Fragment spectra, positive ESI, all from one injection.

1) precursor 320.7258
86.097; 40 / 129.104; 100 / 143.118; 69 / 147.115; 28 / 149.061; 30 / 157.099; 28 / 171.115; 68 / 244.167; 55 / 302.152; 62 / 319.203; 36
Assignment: Fragments with one fitting formula: 86.097 C5H12N+. No confident formula. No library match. RT = 2.5 min

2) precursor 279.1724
86.097; 100 C5H12N+ / 87.100; 4 / 120.081; 15 C8H10N+ / 166.089; 19 C9H12NO2+ / 175.123; 5 C11H15N2+ / 232.099; 46 / 234.117; 4 / 256.146; 4 / 260.100; 5 / 279.173; 80 precursor
Assignment: Tentatively H-Ile-Phe, CCC(C)C(N)C(=O)NC(Cc1ccccc1)C(=O)O or a related isomer (C15H22N2O3, [M+H]+). Class: Carboxylic acids and derivatives. RT = 2.5 min.
Possible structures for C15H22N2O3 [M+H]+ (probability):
  H-Ile-Phe, CCC(C)C(N)C(=O)NC(Cc1ccccc1)C(=O)O: 44%
  H-Leu-Phe-OH, CC(C)CC(N)C(=O)NC(Cc1ccccc1)C(=O)O: 8%
  other: 48%

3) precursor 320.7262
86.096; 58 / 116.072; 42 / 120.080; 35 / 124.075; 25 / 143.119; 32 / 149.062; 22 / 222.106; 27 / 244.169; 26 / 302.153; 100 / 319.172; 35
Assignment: Fragments with one fitting formula: 116.072 C5H10NO2+, 86.096 C5H12N+. No confident formula. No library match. RT = 2.6 min

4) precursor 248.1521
84.080; 7 C5H10N+ / 85.064; 6 C5H9O+ / 86.096; 7 C5H12N+ / 102.055; 9 C4H8NO2+ / 118.087; 89 C5H12NO2+ / 173.132; 5 / 202.110; 33 C9H16NO4+ / 226.125; 6 / 230.139; 18 C11H20NO4+ / 248.152; 100 precursor
Assignment: [M+H]+ of C11H21NO5; best candidate, uncertain: CCOC(=O)CCNC(=O)C(O)C(C)(C)CO. Class: Carboxylic acids and derivatives. A better scan would help confirm this. RT = 2.6 min.
Possible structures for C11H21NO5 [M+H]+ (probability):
  CCOC(=O)CCNC(=O)C(O)C(C)(C)CO: 68%
  other: 32%

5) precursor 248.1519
118.087; 90 C5H12NO2+ from *NCCC(=O)OCC / 119.089; 7 / 124.079; 4 / 144.067; 5 C6H10NO3+ / 156.107; 4 / 184.097; 11 C9H14NO3+ / 202.110; 27 C9H16NO4+ / 212.134; 6 / 230.140; 20 C11H20NO4+ / 248.152; 100 precursor
Assignment: Likely CCOC(=O)CCNC(=O)C(O)C(C)(C)CO (C11H21NO5, [M+H]+). Class: Carboxylic acids and derivatives. RT = 2.6 min.
Possible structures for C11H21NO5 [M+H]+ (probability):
  CCOC(=O)CCNC(=O)C(O)C(C)(C)CO: 71%
  other: 29%

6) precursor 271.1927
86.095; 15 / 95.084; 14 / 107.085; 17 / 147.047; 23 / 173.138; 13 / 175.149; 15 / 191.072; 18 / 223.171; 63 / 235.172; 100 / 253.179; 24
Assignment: Neutral losses: 2 H2O to 235.172. No confident formula. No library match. RT = 2.6 min

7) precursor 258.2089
86.098; 1 / 222.187; 7 C14H24NO+ / 240.198; 27 C14H26NO2+ / 241.201; 5 / 258.208; 100 precursor
Assignment: Ion C14H28NO3+, likely [M+H]+ of C14H27NO3; structure open. A better scan would help confirm this. RT = 2.6 min

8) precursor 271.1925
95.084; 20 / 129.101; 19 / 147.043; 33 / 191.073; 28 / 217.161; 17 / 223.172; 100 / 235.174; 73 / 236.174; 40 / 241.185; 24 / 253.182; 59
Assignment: Neutral losses: H2O to 253.182, 2 H2O to 235.174, 3 H2O to 217.161. No confident formula. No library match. RT = 2.6 min

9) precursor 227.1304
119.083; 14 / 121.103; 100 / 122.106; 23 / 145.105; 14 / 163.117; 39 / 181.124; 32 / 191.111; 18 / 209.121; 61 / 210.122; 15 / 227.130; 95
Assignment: Composition C12H19O4+; not identified further. A better scan would help confirm this. RT = 2.6 min

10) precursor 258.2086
83.086; 1 / 84.044; 1 C4H6NO+ / 135.116; 1 / 194.151; 1 / 194.200; 1 / 222.189; 8 / 223.191; 1 / 240.197; 22 C14H26NO2+ / 241.199; 4 / 258.209; 100 precursor
Assignment: Ion C14H28NO3+, likely [M+H]+ of C14H27NO3; structure open. A better scan would help confirm this. RT = 2.6 min

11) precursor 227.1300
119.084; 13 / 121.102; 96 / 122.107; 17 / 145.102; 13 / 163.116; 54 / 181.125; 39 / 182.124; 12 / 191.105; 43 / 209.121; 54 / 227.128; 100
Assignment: Composition C12H19O4+; not identified further. A better scan would help confirm this. RT = 2.6 min

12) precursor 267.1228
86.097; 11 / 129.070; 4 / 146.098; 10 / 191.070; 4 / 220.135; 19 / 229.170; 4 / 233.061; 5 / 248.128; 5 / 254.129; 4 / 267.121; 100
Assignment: Fragments with one fitting formula: 146.098 C10H12N+, 86.097 C5H12N+. No confident formula. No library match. RT = 2.6 min

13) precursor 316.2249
84.079; 15 / 86.096; 71 C5H12N+ / 120.083; 14 / 129.103; 12 C6H13N2O+ / 157.135; 100 C8H17N2O+ / 185.131; 95 C9H17N2O2+ / 203.140; 13 C9H19N2O3+ / 297.148; 13 / 314.162; 24 / 316.225; 30 precursor
Assignment: Ion formula probably C15H30N3O4+. A better scan would help confirm this. RT = 2.6 min.
Possible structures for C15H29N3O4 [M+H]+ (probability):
  Leu-Ala-Leu, CC(C)CC(N)C(=O)NC(C)C(=O)NC(CC(C)C)C(=O)O: 11%
  Ala-Ile-Ile, CCC(C)C(NC(=O)C(NC(=O)C(C)N)C(C)CC)C(=O)O: 3%
  Ile-Ala-Ile, CCC(C)C(N)C(=O)NC(C)C(=O)NC(C(=O)O)C(C)CC: 3%
  other: 83%

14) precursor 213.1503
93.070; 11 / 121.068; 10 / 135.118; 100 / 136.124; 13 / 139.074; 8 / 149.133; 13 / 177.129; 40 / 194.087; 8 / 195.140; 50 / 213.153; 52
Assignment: Neutral losses: H2O to 195.140, 2 H2O to 177.129. Candidate ion formulas, none certain: C12H21O3+ 0.92. Assuming C12H21O3+: main product ions: 195.140 C12H19O2+, 177.129 C12H17O+, 149.133 C11H17+, 135.118 C10H15+, 93.070 C7H9+. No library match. RT = 2.6 min

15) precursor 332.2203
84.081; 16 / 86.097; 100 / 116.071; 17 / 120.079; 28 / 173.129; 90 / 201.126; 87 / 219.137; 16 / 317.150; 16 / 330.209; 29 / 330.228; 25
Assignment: Fragments with one fitting formula: 116.071 C5H10NO2+, 86.097 C5H12N+, 84.081 C5H10N+. No confident formula. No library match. RT = 2.6 min

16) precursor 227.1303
121.102; 51 C9H13+ / 131.086; 8 C10H11+ / 135.121; 15 / 145.104; 14 / 163.113; 27 C11H15O+ / 167.108; 10 C10H15O2+ / 181.122; 17 C11H17O2+ / 191.109; 55 C12H15O2+ / 209.119; 19 C12H17O3+ / 227.129; 100 precursor
Assignment: Ion formula probably C12H19O4+. RT = 2.7 min

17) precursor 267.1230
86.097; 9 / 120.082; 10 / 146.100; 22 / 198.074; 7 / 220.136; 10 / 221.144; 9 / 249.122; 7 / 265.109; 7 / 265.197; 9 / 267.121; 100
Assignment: Fragments with one fitting formula: 120.082 C8H10N+, 86.097 C5H12N+. No confident formula. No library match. RT = 2.7 min

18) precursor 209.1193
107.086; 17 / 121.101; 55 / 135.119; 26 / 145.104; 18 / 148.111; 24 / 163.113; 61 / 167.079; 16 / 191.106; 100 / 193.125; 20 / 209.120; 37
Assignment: Neutral losses: CH2O2 to 163.113, CH2O2 + H2O to 145.104, C2H2O3 to 135.119. Fragments with one fitting formula: 135.119 C10H15+, 107.086 C8H11+. No confident formula. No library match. RT = 2.7 min

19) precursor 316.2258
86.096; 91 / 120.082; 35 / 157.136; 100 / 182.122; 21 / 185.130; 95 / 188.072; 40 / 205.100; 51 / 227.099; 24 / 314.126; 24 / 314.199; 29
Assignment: Composition C15H30N3O4+; not identified further. A better scan would help confirm this. RT = 2.7 min

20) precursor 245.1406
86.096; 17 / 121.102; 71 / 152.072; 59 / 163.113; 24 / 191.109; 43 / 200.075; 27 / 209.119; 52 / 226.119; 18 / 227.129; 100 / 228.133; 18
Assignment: Neutral losses: 2 H2O to 209.119, 3 H2O to 191.109. Fragments with one fitting formula: 86.096 C5H12N+. No confident formula. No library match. RT = 2.7 min

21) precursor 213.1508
125.062; 14 / 135.118; 100 C10H15+ / 136.115; 8 / 149.136; 6 / 168.102; 10 / 177.129; 6 C12H17O+ / 189.161; 6 / 190.066; 6 / 195.099; 6 / 195.139; 48 C12H19O2+
Assignment: Ion C12H21O3+, likely [M+H]+ of C12H20O3; structure open. A better scan would help confirm this. RT = 2.7 min.
Possible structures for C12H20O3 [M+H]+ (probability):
  cucurbic acid, CCC=CCC1C(O)CCC1CC(=O)O: 39%
  CCC=CCC1CCC(O)C1CC(=O)O: 3%
  other: 58%

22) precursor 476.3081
86.096; 11 / 89.060; 40 C4H9O2+ / 129.105; 13 / 133.087; 33 C6H13O3+ / 177.116; 14 / 459.282; 100 C20H43O11+ / 460.281; 23 C19H42NO11+ / 474.233; 17 / 474.279; 14 / 476.306; 100 precursor
Assignment: Ion formula probably C20H46NO11+. RT = 2.7 min

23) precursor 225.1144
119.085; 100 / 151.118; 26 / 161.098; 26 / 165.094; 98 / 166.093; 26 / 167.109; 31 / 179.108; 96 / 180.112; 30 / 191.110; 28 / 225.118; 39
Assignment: Composition C12H17O4+; not identified further. A better scan would help confirm this. RT = 2.7 min

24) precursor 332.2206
84.081; 14 C5H10N+ / 86.097; 38 C5H12N+ / 116.072; 12 C5H10NO2+ / 120.084; 22 / 130.070; 11 / 132.105; 17 / 173.131; 88 C8H17N2O2+ / 201.126; 100 C9H17N2O3+ / 330.156; 19 / 330.204; 18
Assignment: Ion C15H30N3O5+, likely [M+H]+ of C15H29N3O5; structure open. A better scan would help confirm this. RT = 2.7 min

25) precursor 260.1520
119.084; 19 / 121.101; 19 C9H13+ / 135.069; 15 / 143.091; 16 / 165.093; 35 C10H13O2+ / 179.108; 59 C11H15O2+ / 225.113; 100 C12H17O4+ / 243.129; 25 / 244.131; 26 / 260.150; 19 precursor
Assignment: Composition C12H22NO5+; not identified further. A better scan would help confirm this. RT = 2.7 min

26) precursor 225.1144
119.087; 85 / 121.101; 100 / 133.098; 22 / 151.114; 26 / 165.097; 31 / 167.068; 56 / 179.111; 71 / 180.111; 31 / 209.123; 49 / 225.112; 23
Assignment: Ion formula probably C12H17O4+. Some main peaks are unassigned, so the spectrum may be mixed. RT = 2.7 min

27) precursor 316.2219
84.081; 12 C5H10N+ / 86.097; 18 C5H12N+ / 130.087; 35 C6H12NO2+ / 157.134; 25 C8H17N2O+ / 172.109; 20 C7H14N3O2+ / 185.130; 29 C9H17N2O2+ / 186.134; 15 / 245.187; 7 C12H25N2O3+ / 301.159; 6 / 314.210; 100
Assignment: Ion C15H30N3O4+, likely [M+H]+ of C15H29N3O4; structure open. A better scan would help confirm this. RT = 2.7 min

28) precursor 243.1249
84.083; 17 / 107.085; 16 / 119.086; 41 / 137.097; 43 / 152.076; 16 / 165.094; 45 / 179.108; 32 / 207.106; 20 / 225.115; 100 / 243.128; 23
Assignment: Neutral losses: H2O to 225.115, CH2O2 + H2O to 179.108. Fragments with one fitting formula: 84.083 C5H10N+. No confident formula. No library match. RT = 2.7 min

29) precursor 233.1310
87.098; 11 / 120.084; 16 / 130.066; 91 C9H8N+ / 132.083; 11 C9H10N+ / 156.081; 68 C11H10N+ / 157.081; 10 / 158.138; 15 / 174.092; 40 C11H12NO+ / 215.119; 23 C13H15N2O+ / 233.128; 100 precursor
Assignment: Composition C13H17N2O2+; not identified further. A better scan would help confirm this. RT = 2.8 min.
Possible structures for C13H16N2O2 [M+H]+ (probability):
  N-acetyl-l-tryptophanol, CC(=O)NC(CO)Cc1c[nH]c2ccccc12: 11%
  CC(=O)N1CCC2(O)c3ccccc3NC12C: 3%
  other: 86%

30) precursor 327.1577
164.071; 33 C9H10NO2+ / 222.113; 62 C12H16NO3+ / 249.124; 37 C13H17N2O3+ / 250.107; 58 C13H16NO4+ / 264.120; 39 / 267.137; 100 C13H19N2O4+ / 274.108; 33 C15H16NO4+ / 292.119; 63 C15H18NO5+ / 293.131; 27 / 327.154; 63 precursor
Assignment: Ion formula probably C15H23N2O6+. A better scan would help confirm this. RT = 2.8 min

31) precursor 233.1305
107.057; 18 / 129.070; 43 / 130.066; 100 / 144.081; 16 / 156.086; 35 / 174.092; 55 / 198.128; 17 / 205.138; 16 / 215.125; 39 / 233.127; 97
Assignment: Candidate ion formulas, none certain: C13H17N2O2+ 0.21. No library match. RT = 2.8 min

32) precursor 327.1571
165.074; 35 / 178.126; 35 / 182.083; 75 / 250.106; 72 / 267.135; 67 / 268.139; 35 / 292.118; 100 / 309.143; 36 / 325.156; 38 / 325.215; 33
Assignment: Neutral losses: C2H4O2 to 267.135. No confident formula. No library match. RT = 2.8 min

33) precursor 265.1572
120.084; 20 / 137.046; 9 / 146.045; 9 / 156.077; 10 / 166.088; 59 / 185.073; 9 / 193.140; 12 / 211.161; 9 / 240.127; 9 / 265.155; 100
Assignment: Ion formula probably C14H21N2O3+. A better scan would help confirm this. RT = 2.8 min

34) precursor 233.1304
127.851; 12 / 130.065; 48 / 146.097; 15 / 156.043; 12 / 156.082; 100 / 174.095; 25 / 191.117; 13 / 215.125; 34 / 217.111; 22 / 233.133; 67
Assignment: Fragments with one fitting formula: 156.082 C11H10N+, 146.097 C10H12N+. No confident formula. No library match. RT = 2.8 min

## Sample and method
Sample origin: Mus musculus
Mass spectrometer: maXis
Treatment: normal chow diet
Antibiotics: none
Extract: ethanol-water (9:1)
Genotype: Cd8a knockout
Method: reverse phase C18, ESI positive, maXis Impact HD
Material: feces
Time: 6 months
Strain: C57Bl/6
Health: CD8KO
Study: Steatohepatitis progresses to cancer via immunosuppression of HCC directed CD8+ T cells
